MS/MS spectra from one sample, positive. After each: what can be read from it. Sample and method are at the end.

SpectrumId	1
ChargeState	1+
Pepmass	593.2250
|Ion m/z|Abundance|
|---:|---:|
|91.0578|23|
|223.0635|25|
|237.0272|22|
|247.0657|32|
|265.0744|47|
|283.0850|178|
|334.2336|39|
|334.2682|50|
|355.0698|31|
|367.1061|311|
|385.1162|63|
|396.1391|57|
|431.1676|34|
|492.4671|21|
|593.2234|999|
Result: Tentative composition C28H35N2O12+. The selected precursor is its M+2 isotope peak. (p = 0.74). tR 258 s.

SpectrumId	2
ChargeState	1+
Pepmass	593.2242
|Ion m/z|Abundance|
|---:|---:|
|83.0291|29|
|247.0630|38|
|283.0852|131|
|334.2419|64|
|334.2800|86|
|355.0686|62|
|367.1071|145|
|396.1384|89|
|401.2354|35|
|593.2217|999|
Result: Tentative composition C28H35N2O12+. The selected precursor is its M+2 isotope peak. (p = 0.52). tR 259 s.

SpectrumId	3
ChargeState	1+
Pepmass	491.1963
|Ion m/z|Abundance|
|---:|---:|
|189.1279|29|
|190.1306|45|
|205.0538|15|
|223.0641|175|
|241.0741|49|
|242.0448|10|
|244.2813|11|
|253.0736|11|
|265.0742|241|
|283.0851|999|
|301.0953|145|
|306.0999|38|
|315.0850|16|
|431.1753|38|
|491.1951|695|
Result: Formula candidates: C23H31N4O6S+ (97% of fragment height). tR 261 s.

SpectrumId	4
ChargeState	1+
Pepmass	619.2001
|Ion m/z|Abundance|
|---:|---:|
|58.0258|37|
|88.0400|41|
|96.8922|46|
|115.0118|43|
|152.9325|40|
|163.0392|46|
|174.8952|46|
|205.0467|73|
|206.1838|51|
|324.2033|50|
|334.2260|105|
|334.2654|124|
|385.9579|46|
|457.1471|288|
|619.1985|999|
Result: Tentative composition C28H36NaO14+. (p = 0.70). tR 262 s.
Fragment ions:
- 619.1985 = precursor
- 457.1471 = C22H26NaO9+
- 334.2260 = C22H31NaO+•
- 205.0467 = C9H10NaO4+
- 163.0392 = C9H7O3+

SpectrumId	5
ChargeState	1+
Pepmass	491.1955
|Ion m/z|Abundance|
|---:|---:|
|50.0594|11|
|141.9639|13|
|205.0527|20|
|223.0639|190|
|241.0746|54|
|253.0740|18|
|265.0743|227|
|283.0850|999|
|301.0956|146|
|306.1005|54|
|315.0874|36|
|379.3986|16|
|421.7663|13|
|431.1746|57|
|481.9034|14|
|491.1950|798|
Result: Formula candidates: C23H31N4O6S+ (86% of fragment height). tR 262 s.

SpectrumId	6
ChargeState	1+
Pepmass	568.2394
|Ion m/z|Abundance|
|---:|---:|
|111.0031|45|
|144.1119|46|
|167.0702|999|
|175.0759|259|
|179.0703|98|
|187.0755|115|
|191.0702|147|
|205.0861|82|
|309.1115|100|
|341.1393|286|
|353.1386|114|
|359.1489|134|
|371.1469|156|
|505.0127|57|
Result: Tentatively Scorzonoside, COc1cc(C2Oc3c(OC)cc(C=CCO)cc3C2CO)cc(OC)c1OC1OC(CO)C(O)C(O)C1O or a related isomer (C27H34O12, [M+NH4]+). Likely class: 2-arylbenzofuran flavonoids. (p = 0.52). tR 266 s.
Fragment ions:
- 359.1489 = C20H23O6+
- 341.1393 = C20H21O5+
- 309.1115 = C19H17O4+
- 205.0861 = C12H13O3+
- 191.0702 = C11H11O3+
- 187.0755 = C12H11O2+
- 179.0703 = C10H11O3+
- 175.0759 = C11H11O2+
- 167.0702 = C9H11O3+
Possible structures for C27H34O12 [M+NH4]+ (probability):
- Scorzonoside, COc1cc(C2Oc3c(OC)cc(C=CCO)cc3C2CO)cc(OC)c1OC1OC(CO)C(O)C(O)C1O, p=0.13
- COc1cc(C2Oc3c(OC)cc(C=CCO)cc3C2COC2OC(CO)C(O)C(O)C2O)cc(OC)c1O, p=0.04
- other, p=0.83

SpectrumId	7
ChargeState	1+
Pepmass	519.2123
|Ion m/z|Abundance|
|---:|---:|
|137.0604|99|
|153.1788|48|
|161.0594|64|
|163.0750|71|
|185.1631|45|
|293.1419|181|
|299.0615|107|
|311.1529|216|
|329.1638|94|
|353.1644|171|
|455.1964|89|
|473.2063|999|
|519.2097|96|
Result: Losses from the precursor: CH2O2 to 473.2063. Fragments with one fitting formula: 137.0604 C8H9O2+. tR 266 s.

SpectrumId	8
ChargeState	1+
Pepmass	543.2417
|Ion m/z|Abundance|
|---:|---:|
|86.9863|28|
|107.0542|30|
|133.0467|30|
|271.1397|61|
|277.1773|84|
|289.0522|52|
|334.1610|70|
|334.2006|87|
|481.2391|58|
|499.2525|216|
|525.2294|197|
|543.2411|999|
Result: Tentative composition C24H40NaO12+. (p = 0.61). tR 268 s.
Fragment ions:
- 543.2411 = precursor
- 525.2294 = C24H38NaO11+
- 499.2525 = C23H40NaO10+
- 481.2391 = C23H38NaO9+
- 289.0522 = C9H14NaO9+
- 277.1773 = C15H26NaO3+
- 271.1397 = C10H23O8+

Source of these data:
Source: Tanacetum parthenium
Instrument: Orbitrap Fusion
Sample: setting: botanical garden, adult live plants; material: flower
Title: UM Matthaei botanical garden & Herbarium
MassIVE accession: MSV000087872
